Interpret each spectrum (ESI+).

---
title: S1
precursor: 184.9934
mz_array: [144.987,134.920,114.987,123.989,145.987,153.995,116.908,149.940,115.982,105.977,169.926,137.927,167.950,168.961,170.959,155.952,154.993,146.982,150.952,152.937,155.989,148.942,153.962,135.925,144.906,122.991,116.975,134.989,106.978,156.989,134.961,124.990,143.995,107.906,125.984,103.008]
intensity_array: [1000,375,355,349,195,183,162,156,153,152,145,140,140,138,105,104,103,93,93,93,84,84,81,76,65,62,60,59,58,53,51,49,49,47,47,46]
Reads as inorganic or metal-containing ion. This scan alone may not settle the call. RT 70 s.

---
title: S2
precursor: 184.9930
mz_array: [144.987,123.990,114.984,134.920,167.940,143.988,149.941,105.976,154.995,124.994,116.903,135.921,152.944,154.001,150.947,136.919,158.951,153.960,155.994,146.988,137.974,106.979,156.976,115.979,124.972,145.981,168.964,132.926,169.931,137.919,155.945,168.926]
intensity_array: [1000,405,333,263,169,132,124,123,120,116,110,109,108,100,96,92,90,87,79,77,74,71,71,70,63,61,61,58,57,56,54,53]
Reads as inorganic or metal-containing ion. RT 110 s.

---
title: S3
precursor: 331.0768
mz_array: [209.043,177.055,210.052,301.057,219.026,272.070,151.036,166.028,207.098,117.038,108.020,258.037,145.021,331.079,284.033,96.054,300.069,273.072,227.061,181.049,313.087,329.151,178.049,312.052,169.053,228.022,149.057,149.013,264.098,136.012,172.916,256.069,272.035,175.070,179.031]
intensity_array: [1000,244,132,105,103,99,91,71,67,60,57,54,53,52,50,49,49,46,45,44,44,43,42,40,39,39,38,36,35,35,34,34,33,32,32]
Best ion formula, uncertain: C17H15O7+. This scan alone may not settle the call. RT 210 s.
Peaks:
331.079 precursor
209.043 C10H9O5+
181.049 C9H9O4+
177.055 C10H9O3+

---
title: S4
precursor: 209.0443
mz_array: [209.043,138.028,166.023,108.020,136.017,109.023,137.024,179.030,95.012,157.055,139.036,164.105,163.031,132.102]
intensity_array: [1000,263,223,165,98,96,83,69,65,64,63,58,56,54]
Best ion formula, uncertain: C10H9O5+. May be an in-source fragment. RT 214 s.

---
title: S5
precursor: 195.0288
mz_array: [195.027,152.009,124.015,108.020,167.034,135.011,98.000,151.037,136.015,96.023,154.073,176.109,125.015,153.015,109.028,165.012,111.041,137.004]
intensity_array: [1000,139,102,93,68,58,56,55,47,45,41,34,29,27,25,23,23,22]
C9H7O5+; most likely C9H6O5 as [M+H]+. No structure assigned. RT 223 s.
Peaks:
195.027 precursor
167.034 C8H7O4+
151.037 C8H7O3+
109.028 C6H5O2+
Candidates, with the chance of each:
5-hydroxy-6-methoxy-2-benzofuran-1,3-dione, COc1cc2c(cc1O)C(=O)OC2=O as [M+H]+ (0.23)
2,4-dihydroxy-6-methoxycarbonylbenzoic acid, COC(=O)c1cc(O)cc(O)c1C(=O)O as [M+H-H2O]+ (0.04)
not listed (0.73)

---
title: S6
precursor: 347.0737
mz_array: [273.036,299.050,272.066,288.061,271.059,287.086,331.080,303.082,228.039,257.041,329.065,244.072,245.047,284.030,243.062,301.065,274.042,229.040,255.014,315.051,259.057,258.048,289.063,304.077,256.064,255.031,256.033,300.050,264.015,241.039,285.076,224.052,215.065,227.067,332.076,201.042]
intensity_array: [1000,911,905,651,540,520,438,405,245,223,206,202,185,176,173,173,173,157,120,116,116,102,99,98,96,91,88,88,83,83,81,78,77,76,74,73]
Neutral losses: H2O to 329.065, CO2 to 303.082. Formula: undetermined. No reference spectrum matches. RT 233 s.

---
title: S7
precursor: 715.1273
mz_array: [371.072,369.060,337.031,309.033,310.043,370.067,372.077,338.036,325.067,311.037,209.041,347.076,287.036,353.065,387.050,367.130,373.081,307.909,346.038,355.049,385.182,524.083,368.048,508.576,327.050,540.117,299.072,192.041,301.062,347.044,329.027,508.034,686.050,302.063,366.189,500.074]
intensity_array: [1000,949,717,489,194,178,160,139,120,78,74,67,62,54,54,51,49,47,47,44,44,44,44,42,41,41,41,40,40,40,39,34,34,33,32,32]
Candidate ion formulas, none certain: C40H27O11S+, score 0.09. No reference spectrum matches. RT 234 s.

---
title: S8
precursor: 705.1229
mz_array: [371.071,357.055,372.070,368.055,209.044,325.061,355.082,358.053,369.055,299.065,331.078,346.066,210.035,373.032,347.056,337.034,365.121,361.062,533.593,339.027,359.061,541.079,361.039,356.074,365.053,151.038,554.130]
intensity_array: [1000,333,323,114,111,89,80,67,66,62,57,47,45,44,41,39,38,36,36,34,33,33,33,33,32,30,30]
Candidate ion formulas, none certain: C31H29O19+, score 0.14. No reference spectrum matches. RT 236 s.

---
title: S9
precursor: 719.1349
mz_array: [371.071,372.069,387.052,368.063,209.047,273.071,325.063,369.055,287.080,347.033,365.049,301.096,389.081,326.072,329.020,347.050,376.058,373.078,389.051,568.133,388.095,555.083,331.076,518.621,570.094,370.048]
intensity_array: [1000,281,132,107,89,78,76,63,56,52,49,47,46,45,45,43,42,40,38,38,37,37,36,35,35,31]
Candidate ion formulas, none certain: C22H31N4O23+, score 0.11. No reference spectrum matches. RT 240 s.

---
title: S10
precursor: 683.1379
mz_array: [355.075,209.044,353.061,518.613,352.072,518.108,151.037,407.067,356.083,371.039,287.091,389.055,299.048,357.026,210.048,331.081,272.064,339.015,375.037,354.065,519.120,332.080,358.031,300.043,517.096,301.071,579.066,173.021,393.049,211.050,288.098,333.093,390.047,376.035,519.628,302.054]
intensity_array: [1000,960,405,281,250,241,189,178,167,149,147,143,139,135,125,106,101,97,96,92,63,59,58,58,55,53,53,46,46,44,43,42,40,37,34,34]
Candidate ion formulas, none certain: C36H27O14+, score 0.17; C29H31O19+, score 0.17. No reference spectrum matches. RT 243 s.

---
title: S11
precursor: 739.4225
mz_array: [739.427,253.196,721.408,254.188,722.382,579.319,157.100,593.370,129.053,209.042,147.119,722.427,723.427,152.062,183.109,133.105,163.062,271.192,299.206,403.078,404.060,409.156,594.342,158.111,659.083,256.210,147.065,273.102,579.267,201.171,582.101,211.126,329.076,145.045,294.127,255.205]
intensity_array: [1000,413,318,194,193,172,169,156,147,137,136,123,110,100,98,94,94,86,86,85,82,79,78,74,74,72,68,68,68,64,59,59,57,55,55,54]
Best ion formula, uncertain: C39H63O13+. RT 247 s.
Peaks:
739.427 precursor
721.408 C39H61O12+
593.370 C33H53O9+
579.319 C31H47O10+
271.192 C15H27O4+
253.196 C19H25+
209.042 C10H9O5+
157.100 C12H13+
147.065 C6H11O4+
129.053 C6H9O3+

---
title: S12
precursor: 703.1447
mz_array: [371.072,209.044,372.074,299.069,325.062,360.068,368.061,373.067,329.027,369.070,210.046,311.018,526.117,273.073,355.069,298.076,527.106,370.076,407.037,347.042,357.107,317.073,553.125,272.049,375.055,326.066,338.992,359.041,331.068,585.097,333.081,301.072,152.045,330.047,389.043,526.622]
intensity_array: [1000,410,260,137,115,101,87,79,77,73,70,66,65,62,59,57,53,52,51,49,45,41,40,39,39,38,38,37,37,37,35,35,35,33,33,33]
Candidate ion formulas, none certain: C32H31O18+, score 0.20. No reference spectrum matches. RT 247 s.

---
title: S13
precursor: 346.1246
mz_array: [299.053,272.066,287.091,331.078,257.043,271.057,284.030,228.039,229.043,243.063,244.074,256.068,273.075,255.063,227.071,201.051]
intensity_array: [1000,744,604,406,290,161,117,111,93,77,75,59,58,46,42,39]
Candidate ion formulas, none certain: C11H25NO9P+, score 0.11. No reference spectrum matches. RT 251 s.

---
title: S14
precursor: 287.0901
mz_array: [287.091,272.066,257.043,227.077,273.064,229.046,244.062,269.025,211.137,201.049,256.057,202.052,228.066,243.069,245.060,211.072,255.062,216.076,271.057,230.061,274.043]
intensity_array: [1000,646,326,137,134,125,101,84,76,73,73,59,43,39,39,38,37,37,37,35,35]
C16H15O5+; most likely C16H14O5 as [M+H]+. No structure assigned. RT 255 s.
Peaks:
287.091 precursor
271.057 C15H11O5+
257.043 C14H9O5+

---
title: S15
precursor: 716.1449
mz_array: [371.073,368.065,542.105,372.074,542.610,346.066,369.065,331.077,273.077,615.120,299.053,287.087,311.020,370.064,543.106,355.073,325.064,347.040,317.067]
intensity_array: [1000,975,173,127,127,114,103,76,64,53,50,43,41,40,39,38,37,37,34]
Candidate ion formulas, none certain: C32H30NO18+, score 0.09. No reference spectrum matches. RT 255 s.

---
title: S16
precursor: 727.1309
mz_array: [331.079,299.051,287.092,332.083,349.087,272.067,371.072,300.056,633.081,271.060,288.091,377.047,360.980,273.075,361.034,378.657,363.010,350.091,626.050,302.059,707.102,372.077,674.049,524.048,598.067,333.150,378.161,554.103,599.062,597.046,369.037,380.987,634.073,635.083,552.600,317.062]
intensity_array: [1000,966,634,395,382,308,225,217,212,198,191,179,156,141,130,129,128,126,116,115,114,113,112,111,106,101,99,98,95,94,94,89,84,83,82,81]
Neutral losses: C8H13NO5 to 524.048. Candidate ion formulas, none certain: C30H31O21+, score 0.29; C37H27O16+, score 0.13. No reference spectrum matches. RT 260 s.

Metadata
Organism listed for the study: Fungi
MS platform: maXis
Study design: A collection of fungal isolates from varied environments profiled by LC-MS on a maXis instrument for the GNPS platform.
Method: maXis
Study: Fungi Collection
